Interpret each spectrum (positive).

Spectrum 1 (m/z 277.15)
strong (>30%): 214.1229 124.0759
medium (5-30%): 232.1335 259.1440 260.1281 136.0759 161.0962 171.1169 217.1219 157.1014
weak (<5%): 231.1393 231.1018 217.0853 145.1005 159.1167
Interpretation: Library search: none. No formula scored well. RT = 5.7 min

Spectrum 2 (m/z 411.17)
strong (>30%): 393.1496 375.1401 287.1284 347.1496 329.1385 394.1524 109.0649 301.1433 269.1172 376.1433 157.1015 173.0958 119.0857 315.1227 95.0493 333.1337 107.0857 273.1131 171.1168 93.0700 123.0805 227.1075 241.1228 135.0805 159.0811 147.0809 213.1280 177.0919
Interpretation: Probably not a sample metabolite as such: calcium adduct ion, CaC16H34NO6Cl+. (p = 0.55). RT = 5.7 min

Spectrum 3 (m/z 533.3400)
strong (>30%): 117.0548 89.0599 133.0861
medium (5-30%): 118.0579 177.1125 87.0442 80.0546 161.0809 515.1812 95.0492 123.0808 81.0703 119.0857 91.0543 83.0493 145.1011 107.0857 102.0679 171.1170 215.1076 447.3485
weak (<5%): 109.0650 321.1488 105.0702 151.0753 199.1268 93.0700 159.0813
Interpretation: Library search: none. No formula scored well. By mass alone: 171.1170 C13H15+, 161.0809 C7H13O4+, 145.1011 C11H13+, 133.0861 C6H13O3+, 123.0808 C8H11O+, 119.0857 C9H11+, 117.0548 C5H9O3+, 107.0857 C8H11+, 95.0492 C6H7O+, 91.0543 C7H7+, 89.0599 C4H9O2+, 87.0442 C4H7O2+, 83.0493 C5H7O+, 81.0703 C6H9+. Often a marker: 133.0861 (polyethylene glycol unit), 89.0599 (polyethylene glycol unit); isomers are possible. RT = 5.7 min

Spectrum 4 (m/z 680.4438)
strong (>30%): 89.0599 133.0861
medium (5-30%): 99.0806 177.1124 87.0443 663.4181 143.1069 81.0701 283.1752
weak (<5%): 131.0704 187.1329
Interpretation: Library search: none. No formula scored well. By mass alone: 143.1069 C8H15O2+, 133.0861 C6H13O3+, 99.0806 C6H11O+, 89.0599 C4H9O2+, 87.0443 C4H7O2+, 81.0701 C6H9+. Often a marker: 133.0861 (polyethylene glycol unit), 89.0599 (polyethylene glycol unit); isomers are possible. RT = 5.6 min

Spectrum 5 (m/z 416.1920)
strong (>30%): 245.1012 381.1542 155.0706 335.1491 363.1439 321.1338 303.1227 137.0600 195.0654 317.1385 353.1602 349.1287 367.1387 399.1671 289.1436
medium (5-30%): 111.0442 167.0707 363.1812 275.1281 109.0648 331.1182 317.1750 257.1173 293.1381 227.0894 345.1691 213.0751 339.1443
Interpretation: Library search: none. No formula scored well. By mass alone: 167.0707 C9H11O3+, 155.0706 C8H11O3+, 137.0600 C8H9O2+, 111.0442 C6H7O2+, 109.0648 C7H9O+. RT = 5.6 min

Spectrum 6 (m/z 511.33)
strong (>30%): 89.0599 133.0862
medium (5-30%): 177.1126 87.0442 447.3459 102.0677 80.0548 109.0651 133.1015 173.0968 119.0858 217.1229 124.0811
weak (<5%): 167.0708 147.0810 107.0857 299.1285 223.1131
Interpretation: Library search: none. No formula scored well. By mass alone: 133.1015 C10H13+, 133.0862 C6H13O3+, 119.0858 C9H11+, 109.0651 C7H9O+, 89.0599 C4H9O2+, 87.0442 C4H7O2+. Often a marker: 133.0862 (polyethylene glycol unit), 89.0599 (polyethylene glycol unit); isomers are possible. RT = 5.6 min

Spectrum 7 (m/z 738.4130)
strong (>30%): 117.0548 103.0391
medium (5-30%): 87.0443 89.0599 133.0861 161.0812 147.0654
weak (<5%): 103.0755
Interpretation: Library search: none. No formula scored well. By mass alone: 161.0812 C7H13O4+, 147.0654 C6H11O4+, 133.0861 C6H13O3+, 117.0548 C5H9O3+, 103.0391 C4H7O3+, 89.0599 C4H9O2+, 87.0443 C4H7O2+. Often a marker: 89.0599 (polyethylene glycol unit); isomers are possible. RT = 5.6 min

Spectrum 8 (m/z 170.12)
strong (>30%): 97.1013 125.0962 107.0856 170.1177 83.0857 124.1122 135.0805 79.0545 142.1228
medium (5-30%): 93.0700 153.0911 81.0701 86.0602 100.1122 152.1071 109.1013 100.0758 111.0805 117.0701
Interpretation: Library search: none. No formula scored well. RT = 5.6 min

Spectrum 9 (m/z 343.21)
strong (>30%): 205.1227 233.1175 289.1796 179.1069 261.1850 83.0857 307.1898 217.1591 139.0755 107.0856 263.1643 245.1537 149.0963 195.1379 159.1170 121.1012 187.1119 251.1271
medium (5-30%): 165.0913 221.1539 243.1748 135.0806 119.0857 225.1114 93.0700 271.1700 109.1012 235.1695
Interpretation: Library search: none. No formula scored well. By mass alone: 165.0913 C10H13O2+, 159.1170 C12H15+, 149.0963 C10H13O+, 135.0806 C9H11O+, 121.1012 C9H13+, 119.0857 C9H11+, 109.1012 C8H13+, 107.0856 C8H11+, 93.0700 C7H9+, 83.0857 C6H11+. RT = 5.6 min

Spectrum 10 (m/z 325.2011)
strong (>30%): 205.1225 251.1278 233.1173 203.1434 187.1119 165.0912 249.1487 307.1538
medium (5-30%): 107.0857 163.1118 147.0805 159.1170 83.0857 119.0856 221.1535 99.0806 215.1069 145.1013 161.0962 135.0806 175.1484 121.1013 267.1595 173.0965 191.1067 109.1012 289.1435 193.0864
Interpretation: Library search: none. No formula scored well. By mass alone: 163.1118 C11H15O+, 159.1170 C12H15+, 145.1013 C11H13+, 135.0806 C9H11O+, 121.1013 C9H13+, 119.0856 C9H11+, 109.1012 C8H13+, 107.0857 C8H11+, 99.0806 C6H11O+, 83.0857 C6H11+. RT = 5.7 min

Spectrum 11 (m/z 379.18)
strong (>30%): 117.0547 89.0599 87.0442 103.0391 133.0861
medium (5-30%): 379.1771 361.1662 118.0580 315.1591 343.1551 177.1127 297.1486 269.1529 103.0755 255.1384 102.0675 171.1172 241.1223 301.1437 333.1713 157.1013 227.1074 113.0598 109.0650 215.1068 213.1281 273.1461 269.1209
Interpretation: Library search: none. No formula scored well. By mass alone: 171.1172 C13H15+, 157.1013 C12H13+, 133.0861 C6H13O3+, 117.0547 C5H9O3+, 113.0598 C6H9O2+, 109.0650 C7H9O+, 103.0755 C5H11O2+, 103.0391 C4H7O3+, 89.0599 C4H9O2+, 87.0442 C4H7O2+. Often a marker: 133.0861 (polyethylene glycol unit), 89.0599 (polyethylene glycol unit); isomers are possible. RT = 5.6 min

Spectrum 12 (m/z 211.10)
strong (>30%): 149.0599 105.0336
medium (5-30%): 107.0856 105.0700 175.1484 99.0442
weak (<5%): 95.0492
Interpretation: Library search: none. No formula scored well. By mass alone: 107.0856 C8H11+, 105.0700 C8H9+. RT = 5.7 min

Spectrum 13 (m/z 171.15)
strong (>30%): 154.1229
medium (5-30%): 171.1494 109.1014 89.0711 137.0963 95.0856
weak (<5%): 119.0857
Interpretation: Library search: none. No formula scored well. By mass alone: 154.1229 C9H16NO+, 109.1014 C8H13+, 95.0856 C7H11+, 89.0711 C3H9N2O+. RT = 5.8 min

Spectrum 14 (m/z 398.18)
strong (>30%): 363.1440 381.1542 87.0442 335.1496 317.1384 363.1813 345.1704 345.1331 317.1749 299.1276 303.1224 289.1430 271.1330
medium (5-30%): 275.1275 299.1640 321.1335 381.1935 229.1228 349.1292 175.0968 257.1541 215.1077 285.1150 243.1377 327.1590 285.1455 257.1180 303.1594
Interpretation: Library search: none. No formula scored well. By mass alone: 87.0442 C4H7O2+. RT = 5.7 min

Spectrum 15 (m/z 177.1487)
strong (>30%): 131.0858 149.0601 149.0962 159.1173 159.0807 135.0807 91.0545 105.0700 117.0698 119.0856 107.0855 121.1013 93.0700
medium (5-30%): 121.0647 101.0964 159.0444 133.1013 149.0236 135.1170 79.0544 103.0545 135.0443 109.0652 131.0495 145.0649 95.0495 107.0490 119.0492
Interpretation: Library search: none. No formula scored well. By mass alone: 101.0964 C6H13O+. RT = 5.6 min

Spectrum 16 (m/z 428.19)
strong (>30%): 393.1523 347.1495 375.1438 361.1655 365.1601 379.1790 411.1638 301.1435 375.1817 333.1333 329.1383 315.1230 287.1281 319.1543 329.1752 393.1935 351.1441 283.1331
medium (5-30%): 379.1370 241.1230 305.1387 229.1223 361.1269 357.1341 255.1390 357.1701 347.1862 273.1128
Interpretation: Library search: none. No formula scored well. RT = 5.7 min

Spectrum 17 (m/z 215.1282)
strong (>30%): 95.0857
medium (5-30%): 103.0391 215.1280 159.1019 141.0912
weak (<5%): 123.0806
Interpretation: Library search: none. No formula scored well. By mass alone: 159.1019 C8H15O3+, 141.0912 C8H13O2+, 103.0391 C4H7O3+, 95.0857 C7H11+. RT = 5.7 min

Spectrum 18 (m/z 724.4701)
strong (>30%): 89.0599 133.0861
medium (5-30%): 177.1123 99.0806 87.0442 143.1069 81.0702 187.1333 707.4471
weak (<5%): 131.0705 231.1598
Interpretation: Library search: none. No formula scored well. By mass alone: 143.1069 C8H15O2+, 133.0861 C6H13O3+, 99.0806 C6H11O+, 89.0599 C4H9O2+, 87.0442 C4H7O2+, 81.0702 C6H9+. Often a marker: 133.0861 (polyethylene glycol unit), 89.0599 (polyethylene glycol unit); isomers are possible. RT = 5.7 min

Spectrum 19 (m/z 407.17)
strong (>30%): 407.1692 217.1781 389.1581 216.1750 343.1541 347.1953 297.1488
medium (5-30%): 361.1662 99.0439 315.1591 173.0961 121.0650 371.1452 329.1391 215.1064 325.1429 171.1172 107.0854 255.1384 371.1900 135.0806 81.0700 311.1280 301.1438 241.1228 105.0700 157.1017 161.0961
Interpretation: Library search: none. No formula scored well. By mass alone: 171.1172 C13H15+, 157.1017 C12H13+, 135.0806 C9H11O+, 121.0650 C8H9O+, 107.0854 C8H11+, 105.0700 C8H9+, 99.0439 C5H7O2+, 81.0700 C6H9+. RT = 5.7 min

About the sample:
Source given for the study: environmental samples
Acquired on: Q Exactive
Sample: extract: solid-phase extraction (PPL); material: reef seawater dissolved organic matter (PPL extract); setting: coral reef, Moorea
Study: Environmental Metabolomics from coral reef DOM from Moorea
